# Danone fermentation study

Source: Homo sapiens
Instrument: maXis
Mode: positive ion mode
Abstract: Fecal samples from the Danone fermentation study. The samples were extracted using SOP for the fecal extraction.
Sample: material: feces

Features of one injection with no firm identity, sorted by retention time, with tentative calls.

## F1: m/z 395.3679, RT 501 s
[395.3680, 999] C29H47+ precursor
[275.2729, 27] C20H35+
[255.2111, 27] C19H27+
[241.1952, 38] C18H25+
[199.1495, 30]
[173.1330, 58] C13H17+
[161.1324, 32] C12H17+
[159.1172, 132] C12H15+
[157.1010, 32] C12H13+
[147.1170, 85] C11H15+
[145.1010, 133] C11H13+
[133.1013, 80] C10H13+
[131.0859, 37] C10H11+
[109.1012, 37] C8H13+
[107.0861, 26] C8H11+
[95.0853, 29] C7H11+
[85.1011, 26] C6H13+
[81.0699, 88] C6H9+
Annotation: Tentative composition C29H47+. Class: Steroids and steroid derivatives. (p = 0.88).
Chance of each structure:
- 0.19 Ikshusterol, CCC(CCC(C)C1CCC2C3C(O)C=C4CC(O)CCC4(C)C3CCC12C)C(C)C as [M+H-2H2O]+
- 0.04 Stigmast-4-ene-3,6-diol, CCC(CCC(C)C1CCC2C3CC(O)C4=CC(O)CCC4(C)C3CCC12C)C(C)C as [M+H-2H2O]+
- 0.04 CCC(CCC(C)C1CCC2C3C=CC4=CC=CCC4(C)C3CCC12C)C(C)C as [M+H]+
- 0.73 not listed

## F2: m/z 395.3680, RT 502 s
[395.3674, 999] C29H47+ precursor
[275.2729, 32] C20H35+
[255.2116, 41] C19H27+
[241.1955, 29] C18H25+
[213.1639, 25] C16H21+
[199.1474, 32] C15H19+
[173.1325, 36] C13H17+
[159.1169, 135] C12H15+
[157.1025, 33]
[147.1169, 79] C11H15+
[145.1015, 150] C11H13+
[133.1014, 85] C10H13+
[131.0860, 44] C10H11+
[109.1008, 26] C8H13+
[97.1010, 30] C7H13+
[95.0852, 32] C7H11+
[85.1007, 29] C6H13+
[81.0699, 87] C6H9+
Annotation: Tentative composition C29H47+. Class: Steroids and steroid derivatives. (p = 0.88).
Chance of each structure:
- 0.19 Ikshusterol, CCC(CCC(C)C1CCC2C3C(O)C=C4CC(O)CCC4(C)C3CCC12C)C(C)C as [M+H-2H2O]+
- 0.04 Stigmast-4-ene-3,6-diol, CCC(CCC(C)C1CCC2C3CC(O)C4=CC(O)CCC4(C)C3CCC12C)C(C)C as [M+H-2H2O]+
- 0.04 CCC(CCC(C)C1CCC2C3C=CC4=CC=CCC4(C)C3CCC12C)C(C)C as [M+H]+
- 0.73 not listed

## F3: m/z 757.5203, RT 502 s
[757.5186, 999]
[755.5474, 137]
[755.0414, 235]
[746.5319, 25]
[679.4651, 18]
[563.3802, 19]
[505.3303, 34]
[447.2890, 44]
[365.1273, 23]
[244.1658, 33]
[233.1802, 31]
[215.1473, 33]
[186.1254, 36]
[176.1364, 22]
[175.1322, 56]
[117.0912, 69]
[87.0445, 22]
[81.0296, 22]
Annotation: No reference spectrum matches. No formula scored well. Low-mass fragments fit 117.0912 C6H13O2+, 87.0445 C4H7O2+.

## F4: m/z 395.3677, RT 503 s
[395.3679, 999] C29H47+ precursor
[275.2735, 22] C20H35+
[255.2099, 28] C19H27+
[241.1936, 25] C18H25+
[173.1324, 37] C13H17+
[161.1336, 27]
[159.1171, 131] C12H15+
[157.1010, 22] C12H13+
[147.1171, 74] C11H15+
[145.1013, 145] C11H13+
[133.1012, 104] C10H13+
[131.0861, 29] C10H11+
[121.1010, 29] C9H13+
[109.1011, 26] C8H13+
[97.1013, 29] C7H13+
[95.0860, 27] C7H11+
[85.1015, 28] C6H13+
[81.0705, 109] C6H9+
Annotation: Tentative composition C29H47+. Class: Steroids and steroid derivatives. (p = 0.88).
Chance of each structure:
- 0.19 Ikshusterol, CCC(CCC(C)C1CCC2C3C(O)C=C4CC(O)CCC4(C)C3CCC12C)C(C)C as [M+H-2H2O]+
- 0.04 Stigmast-4-ene-3,6-diol, CCC(CCC(C)C1CCC2C3CC(O)C4=CC(O)CCC4(C)C3CCC12C)C(C)C as [M+H-2H2O]+
- 0.04 CCC(CCC(C)C1CCC2C3C=CC4=CC=CCC4(C)C3CCC12C)C(C)C as [M+H]+
- 0.73 not listed

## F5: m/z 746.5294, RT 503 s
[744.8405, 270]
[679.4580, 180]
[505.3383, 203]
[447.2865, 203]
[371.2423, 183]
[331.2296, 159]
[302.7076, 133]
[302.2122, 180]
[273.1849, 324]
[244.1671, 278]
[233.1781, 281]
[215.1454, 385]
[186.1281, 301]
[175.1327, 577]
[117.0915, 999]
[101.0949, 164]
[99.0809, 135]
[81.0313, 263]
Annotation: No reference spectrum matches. No formula scored well. Low-mass fragments fit 117.0915 C6H13O2+, 99.0809 C6H11O+.

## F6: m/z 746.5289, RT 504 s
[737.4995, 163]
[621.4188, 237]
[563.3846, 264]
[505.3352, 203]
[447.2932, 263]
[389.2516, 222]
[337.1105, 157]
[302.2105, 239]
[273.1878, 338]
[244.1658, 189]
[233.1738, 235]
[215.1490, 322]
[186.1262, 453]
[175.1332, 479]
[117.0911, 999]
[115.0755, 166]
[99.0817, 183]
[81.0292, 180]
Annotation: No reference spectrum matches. No formula scored well. Low-mass fragments fit 117.0911 C6H13O2+, 115.0755 C6H11O2+.

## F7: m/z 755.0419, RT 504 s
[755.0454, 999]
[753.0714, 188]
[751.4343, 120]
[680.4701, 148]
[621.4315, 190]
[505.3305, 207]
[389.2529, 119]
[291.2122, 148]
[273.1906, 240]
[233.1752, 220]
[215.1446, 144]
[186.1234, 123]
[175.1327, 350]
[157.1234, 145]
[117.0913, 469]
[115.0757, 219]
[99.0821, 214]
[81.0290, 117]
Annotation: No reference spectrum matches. No formula scored well. Low-mass fragments fit 117.0913 C6H13O2+, 115.0757 C6H11O2+.

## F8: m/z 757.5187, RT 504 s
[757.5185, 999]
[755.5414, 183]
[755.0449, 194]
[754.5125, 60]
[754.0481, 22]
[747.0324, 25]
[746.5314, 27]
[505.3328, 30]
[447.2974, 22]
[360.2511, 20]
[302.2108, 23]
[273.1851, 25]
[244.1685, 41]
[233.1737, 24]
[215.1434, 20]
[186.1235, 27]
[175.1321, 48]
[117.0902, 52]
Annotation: Tentative composition C41H75NO9P+. The selected precursor is its M+1 isotope peak.

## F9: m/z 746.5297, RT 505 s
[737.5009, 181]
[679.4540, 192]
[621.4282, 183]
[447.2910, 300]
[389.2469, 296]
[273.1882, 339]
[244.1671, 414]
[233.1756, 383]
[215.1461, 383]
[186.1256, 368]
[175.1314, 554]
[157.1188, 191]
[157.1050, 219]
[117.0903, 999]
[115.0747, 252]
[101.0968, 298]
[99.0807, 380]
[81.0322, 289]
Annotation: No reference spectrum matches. No formula scored well. Low-mass fragments fit 101.0968 C6H13O+, 99.0807 C6H11O+.

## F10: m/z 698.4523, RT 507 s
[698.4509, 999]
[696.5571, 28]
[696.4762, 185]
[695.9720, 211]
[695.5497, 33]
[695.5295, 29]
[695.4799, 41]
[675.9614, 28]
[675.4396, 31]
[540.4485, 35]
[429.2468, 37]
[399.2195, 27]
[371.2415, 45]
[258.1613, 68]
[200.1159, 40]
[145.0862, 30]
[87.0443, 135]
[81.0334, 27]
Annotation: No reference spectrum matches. No formula scored well. Low-mass fragments fit 145.0862 C7H13O3+, 87.0443 C4H7O2+.

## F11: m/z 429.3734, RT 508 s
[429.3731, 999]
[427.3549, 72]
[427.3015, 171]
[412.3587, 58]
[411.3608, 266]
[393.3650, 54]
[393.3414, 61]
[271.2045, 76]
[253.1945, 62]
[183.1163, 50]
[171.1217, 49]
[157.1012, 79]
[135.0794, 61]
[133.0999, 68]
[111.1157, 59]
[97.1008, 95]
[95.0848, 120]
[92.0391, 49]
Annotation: Ion formula C29H49O2+; adduct and structure open.

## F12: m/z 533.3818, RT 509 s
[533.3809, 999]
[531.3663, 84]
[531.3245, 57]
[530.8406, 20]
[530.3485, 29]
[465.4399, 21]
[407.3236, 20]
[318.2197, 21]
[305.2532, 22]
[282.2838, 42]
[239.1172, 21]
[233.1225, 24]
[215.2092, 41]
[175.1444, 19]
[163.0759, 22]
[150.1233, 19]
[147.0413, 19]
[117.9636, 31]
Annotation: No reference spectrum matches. No formula scored well. Low-mass fragments fit 150.1233 C5H16N3O2+.

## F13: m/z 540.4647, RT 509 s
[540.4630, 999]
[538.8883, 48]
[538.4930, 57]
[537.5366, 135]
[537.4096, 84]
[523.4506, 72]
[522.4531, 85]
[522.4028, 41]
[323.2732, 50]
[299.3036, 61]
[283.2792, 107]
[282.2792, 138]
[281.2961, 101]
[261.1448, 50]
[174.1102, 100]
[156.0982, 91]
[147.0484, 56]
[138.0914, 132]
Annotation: Tentative composition C32H62NO5+. A better scan would help confirm this.

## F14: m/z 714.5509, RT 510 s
[698.5504, 71]
[697.5455, 223] C40H75NO8+•
[696.5375, 542] C40H74NO8+ (H2O lost)
[552.5059, 35]
[536.4954, 61]
[535.4927, 160]
[534.4899, 303] C34H64NO3+
[517.4797, 75]
[516.4776, 176] C34H62NO2+
[280.2645, 105] C18H34NO+
[272.2607, 33]
[263.2575, 206]
[262.2530, 999] C18H32N+
[250.2548, 118]
[245.2295, 51]
[233.2298, 42]
[227.1270, 27]
[121.1007, 33]
Annotation: Tentatively the lipid HexCer 34:2;O3 (C40H75NO9, [M+H]+). (p = 0.60)

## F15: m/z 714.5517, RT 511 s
[711.5100, 49]
[698.5496, 86]
[697.5451, 331] C40H75NO8+•
[696.5425, 605] C40H74NO8+ (H2O lost)
[535.4904, 194]
[534.4883, 404] C34H64NO3+
[517.4764, 81] C38H61+
[516.4788, 216] C34H62NO2+
[504.4700, 58]
[397.2194, 76]
[280.2679, 76]
[272.2588, 75] C16H34NO2+
[263.2562, 207]
[262.2533, 999] C18H32N+
[250.2519, 116] C17H32N+
[245.2238, 59]
[227.1318, 46]
[133.1011, 74] C10H13+
Annotation: Tentatively the lipid HexCer 34:2;O3 (C40H75NO9, [M+H]+). (p = 0.60)

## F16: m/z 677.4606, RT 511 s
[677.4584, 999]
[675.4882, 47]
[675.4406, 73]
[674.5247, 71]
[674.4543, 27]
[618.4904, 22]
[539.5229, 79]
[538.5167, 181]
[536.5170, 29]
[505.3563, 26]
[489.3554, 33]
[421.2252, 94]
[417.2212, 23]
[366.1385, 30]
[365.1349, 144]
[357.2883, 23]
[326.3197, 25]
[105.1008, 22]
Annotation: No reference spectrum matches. No formula scored well.

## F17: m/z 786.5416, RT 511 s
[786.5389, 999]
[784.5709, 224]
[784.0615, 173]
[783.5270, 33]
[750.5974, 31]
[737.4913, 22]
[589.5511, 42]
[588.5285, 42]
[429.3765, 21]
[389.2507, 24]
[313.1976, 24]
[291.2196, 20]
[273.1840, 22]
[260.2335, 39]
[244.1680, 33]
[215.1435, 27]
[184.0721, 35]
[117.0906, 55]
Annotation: Tentative composition C46H77NO7P+. A better scan would help confirm this.

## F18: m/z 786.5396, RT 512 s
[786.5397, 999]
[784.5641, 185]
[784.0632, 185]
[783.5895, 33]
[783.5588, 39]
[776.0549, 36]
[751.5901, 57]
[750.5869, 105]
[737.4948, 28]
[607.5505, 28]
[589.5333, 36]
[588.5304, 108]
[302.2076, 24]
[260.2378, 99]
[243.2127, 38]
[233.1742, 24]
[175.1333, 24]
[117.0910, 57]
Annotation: Tentative composition C46H77NO7P+. A better scan would help confirm this.

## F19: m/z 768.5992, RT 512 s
[765.4357, 127]
[752.5887, 186]
[751.5817, 220]
[750.5869, 522] C44H80NO8+ (H2O lost)
[589.5297, 159]
[588.5351, 497] C38H70NO3+
[570.5233, 163] C38H68NO2+
[328.3203, 158] C20H42NO2+
[278.2472, 144] C18H32NO+
[262.1944, 125]
[261.2472, 180]
[260.2365, 999] C18H30N+
[243.2133, 252]
[234.1772, 135]
[233.1760, 270] C15H23NO+•
[204.1539, 136]
[175.1342, 437]
[117.0901, 884] C6H13O2+
Annotation: Tentatively the lipid HexCer 38:3;O3 (C44H81NO9, [M+H]+). (p = 0.66)

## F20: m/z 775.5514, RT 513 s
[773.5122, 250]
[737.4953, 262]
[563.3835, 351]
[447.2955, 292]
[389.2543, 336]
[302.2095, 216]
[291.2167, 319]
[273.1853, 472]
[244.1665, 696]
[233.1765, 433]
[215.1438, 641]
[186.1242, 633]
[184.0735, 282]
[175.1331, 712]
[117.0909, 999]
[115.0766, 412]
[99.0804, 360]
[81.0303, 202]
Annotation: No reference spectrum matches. No formula scored well. Low-mass fragments fit 99.0804 C6H11O+.

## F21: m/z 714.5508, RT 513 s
[712.9763, 37]
[711.5214, 51]
[698.5486, 49]
[697.5438, 302] C40H75NO8+•
[696.5423, 600] C40H74NO8+ (H2O lost)
[536.4985, 47]
[535.4907, 154]
[534.4891, 390] C34H64NO3+
[518.4996, 45]
[517.4816, 104] C31H65O5+
[516.4798, 157] C34H62NO2+
[504.4858, 38]
[280.2626, 125] C18H34NO+
[263.2578, 157]
[262.2542, 999]
[250.2556, 137]
[245.2269, 45] C18H29+
[87.0442, 119] C4H7O2+
Annotation: Ion formula C40H76NO9+; adduct and structure open. Class: Sphingolipids. (p = 1.00)

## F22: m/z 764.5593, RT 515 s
[762.5425, 182]
[760.5228, 187]
[337.1044, 166]
[291.2185, 742] C18H29NO2+•
[262.1985, 327]
[260.2383, 208] C18H30N+
[233.1760, 854] C15H23NO+•
[204.1535, 733]
[195.1466, 177]
[184.0720, 187] C5H15NO4P+
[175.1324, 999] C9H19O3+
[166.1295, 362]
[157.1228, 385] C9H17O2+
[117.0916, 980] C6H13O2+
[115.0767, 282]
[108.0877, 285]
[101.0969, 479] C6H13O+
[87.0446, 173] C4H7O2+
Annotation: Tentatively the lipid PC 36:4 (C44H80NO8P, [M+H-H2O]+). A better scan would help confirm this. (p = 0.68)

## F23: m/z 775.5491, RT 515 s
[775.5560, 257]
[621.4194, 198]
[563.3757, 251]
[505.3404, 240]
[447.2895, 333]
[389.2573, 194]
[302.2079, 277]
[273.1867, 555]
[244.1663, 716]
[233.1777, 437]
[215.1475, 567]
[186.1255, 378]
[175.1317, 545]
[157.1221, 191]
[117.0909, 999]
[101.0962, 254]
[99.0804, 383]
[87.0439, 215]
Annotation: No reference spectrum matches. No formula scored well. Low-mass fragments fit 101.0962 C6H13O+, 99.0804 C6H11O+, 87.0439 C4H7O2+.

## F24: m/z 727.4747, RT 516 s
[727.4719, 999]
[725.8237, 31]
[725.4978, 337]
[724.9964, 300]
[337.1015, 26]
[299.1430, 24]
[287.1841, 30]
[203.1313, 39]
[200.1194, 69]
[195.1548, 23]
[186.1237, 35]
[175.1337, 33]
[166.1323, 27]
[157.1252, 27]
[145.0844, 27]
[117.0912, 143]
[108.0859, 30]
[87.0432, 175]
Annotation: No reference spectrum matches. No formula scored well. Low-mass fragments fit 117.0912 C6H13O2+, 87.0432 C4H7O2+.

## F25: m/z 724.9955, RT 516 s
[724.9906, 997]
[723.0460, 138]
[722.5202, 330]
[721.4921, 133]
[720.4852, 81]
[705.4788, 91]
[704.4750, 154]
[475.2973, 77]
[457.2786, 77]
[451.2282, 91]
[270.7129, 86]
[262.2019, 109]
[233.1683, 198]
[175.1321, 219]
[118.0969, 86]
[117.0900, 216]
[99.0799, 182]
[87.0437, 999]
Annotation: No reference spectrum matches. No formula scored well. Low-mass fragments fit 118.0969 C4H12N3O+, 87.0437 C4H7O2+.
